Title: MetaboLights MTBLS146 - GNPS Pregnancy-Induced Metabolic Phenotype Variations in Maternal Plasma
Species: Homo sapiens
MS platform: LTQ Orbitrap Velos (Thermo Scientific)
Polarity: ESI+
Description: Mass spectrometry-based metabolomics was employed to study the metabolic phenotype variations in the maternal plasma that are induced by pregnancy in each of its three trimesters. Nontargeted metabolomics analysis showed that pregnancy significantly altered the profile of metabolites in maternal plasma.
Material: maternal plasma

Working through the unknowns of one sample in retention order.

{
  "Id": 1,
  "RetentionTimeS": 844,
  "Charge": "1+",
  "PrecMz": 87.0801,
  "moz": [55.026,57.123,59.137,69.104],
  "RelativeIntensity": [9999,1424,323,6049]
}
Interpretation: Ion formula C5H11O+; adduct and structure open. A better scan would help confirm this. Much of the strong signal is not assigned to this ion.

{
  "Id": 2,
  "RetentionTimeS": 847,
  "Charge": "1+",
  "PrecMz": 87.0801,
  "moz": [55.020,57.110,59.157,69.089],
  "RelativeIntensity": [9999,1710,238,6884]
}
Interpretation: Tentative composition C5H11O+. A better scan would help confirm this. Much of the strong signal is not assigned to this ion.

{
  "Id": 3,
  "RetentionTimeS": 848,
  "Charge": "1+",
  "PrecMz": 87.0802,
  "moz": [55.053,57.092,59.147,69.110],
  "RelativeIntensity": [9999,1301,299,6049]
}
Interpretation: Ion C5H11O+, likely [M+H]+ of C5H10O; structure open. A better scan would help confirm this. Estimated probability 0.91.
Chance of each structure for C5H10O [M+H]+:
  Isovaleraldehyde, CC(C)CC=O, p=0.16
  2-methylbutanal, CCC(C)C=O, p=0.08
  2-methyl-3-buten-2-ol, C=CC(C)(C)O, p=0.05
  2-penten-1-ol, CCC=CCO, p=0.03
  other, p=0.68
Peak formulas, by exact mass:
  55.053: C4H7+

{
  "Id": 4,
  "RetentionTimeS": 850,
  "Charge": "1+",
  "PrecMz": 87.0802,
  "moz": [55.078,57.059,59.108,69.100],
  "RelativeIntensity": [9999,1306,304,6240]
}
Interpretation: Ion formula C5H11O+; adduct and structure open. A better scan would help confirm this. Much of the strong signal is not assigned to this ion.

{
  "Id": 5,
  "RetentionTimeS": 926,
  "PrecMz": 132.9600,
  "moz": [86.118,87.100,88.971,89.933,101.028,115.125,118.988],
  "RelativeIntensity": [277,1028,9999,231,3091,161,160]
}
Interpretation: Reads as inorganic or metal-containing ion. A better scan would help confirm this. Estimated probability 0.78.

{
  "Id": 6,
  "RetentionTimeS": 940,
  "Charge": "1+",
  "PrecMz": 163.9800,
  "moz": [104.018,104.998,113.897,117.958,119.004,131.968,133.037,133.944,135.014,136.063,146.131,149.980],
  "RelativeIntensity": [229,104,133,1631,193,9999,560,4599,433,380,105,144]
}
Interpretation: Reads as inorganic or metal-containing ion. A better scan would help confirm this. Estimated probability 0.78.

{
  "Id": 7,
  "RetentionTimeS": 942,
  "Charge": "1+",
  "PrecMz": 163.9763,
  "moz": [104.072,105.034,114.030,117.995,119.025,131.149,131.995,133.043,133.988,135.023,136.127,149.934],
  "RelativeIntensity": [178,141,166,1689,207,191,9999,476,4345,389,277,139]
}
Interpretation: Reads as inorganic or metal-containing ion. A better scan would help confirm this. Estimated probability 0.77.

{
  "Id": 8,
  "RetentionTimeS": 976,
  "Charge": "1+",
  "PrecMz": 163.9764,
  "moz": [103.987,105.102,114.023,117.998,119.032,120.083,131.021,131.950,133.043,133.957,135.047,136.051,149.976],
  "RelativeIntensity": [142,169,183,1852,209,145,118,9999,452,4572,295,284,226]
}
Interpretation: Reads as inorganic or metal-containing ion. Estimated probability 0.80.

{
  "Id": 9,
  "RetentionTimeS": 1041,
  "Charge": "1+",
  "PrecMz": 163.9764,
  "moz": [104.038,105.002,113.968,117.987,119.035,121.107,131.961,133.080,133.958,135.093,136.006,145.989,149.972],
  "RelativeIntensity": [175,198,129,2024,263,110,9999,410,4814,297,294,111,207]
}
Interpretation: Reads as inorganic or metal-containing ion. Estimated probability 0.65.

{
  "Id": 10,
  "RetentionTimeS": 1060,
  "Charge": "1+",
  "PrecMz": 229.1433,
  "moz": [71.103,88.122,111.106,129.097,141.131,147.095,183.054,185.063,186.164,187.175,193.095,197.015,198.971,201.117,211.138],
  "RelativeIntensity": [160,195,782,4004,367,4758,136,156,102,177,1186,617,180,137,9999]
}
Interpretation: Ion formula C12H21O4+; adduct and structure open. A better scan would help confirm this. Much of the strong signal is not assigned to this ion.

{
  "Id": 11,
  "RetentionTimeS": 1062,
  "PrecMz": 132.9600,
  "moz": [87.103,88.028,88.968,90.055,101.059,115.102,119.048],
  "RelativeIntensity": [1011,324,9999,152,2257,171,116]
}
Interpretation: Reads as inorganic or metal-containing ion. A better scan would help confirm this. Estimated probability 0.78.

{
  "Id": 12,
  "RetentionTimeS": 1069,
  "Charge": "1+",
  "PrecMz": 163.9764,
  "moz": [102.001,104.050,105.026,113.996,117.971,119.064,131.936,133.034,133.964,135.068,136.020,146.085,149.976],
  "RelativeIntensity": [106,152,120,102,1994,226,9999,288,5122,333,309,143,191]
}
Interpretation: Reads as inorganic or metal-containing ion. A better scan would help confirm this. Estimated probability 0.67.

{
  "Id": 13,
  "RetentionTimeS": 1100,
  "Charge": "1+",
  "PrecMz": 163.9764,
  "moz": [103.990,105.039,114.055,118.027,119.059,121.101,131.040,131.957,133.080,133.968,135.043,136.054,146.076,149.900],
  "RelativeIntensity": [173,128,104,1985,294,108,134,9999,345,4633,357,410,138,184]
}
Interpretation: Reads as inorganic or metal-containing ion. A better scan would help confirm this. Estimated probability 0.65.

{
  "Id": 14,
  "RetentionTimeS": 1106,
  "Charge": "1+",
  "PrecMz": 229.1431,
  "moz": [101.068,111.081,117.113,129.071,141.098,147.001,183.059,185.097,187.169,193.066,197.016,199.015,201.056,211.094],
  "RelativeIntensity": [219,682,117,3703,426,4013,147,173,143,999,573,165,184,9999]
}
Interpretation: Ion formula C12H21O4+; adduct and structure open. A better scan would help confirm this. Much of the strong signal is not assigned to this ion.

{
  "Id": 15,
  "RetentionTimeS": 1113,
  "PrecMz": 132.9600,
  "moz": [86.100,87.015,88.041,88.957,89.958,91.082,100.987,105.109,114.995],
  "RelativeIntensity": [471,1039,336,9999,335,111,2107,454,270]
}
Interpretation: Reads as inorganic or metal-containing ion. A better scan would help confirm this. Estimated probability 0.78.

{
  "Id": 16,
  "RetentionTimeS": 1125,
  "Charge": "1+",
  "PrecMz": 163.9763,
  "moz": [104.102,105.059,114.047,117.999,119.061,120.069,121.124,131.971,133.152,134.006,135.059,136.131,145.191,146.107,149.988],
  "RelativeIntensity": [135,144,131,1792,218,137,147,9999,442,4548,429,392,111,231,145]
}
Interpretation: Reads as inorganic or metal-containing ion. A better scan would help confirm this. Estimated probability 0.71.
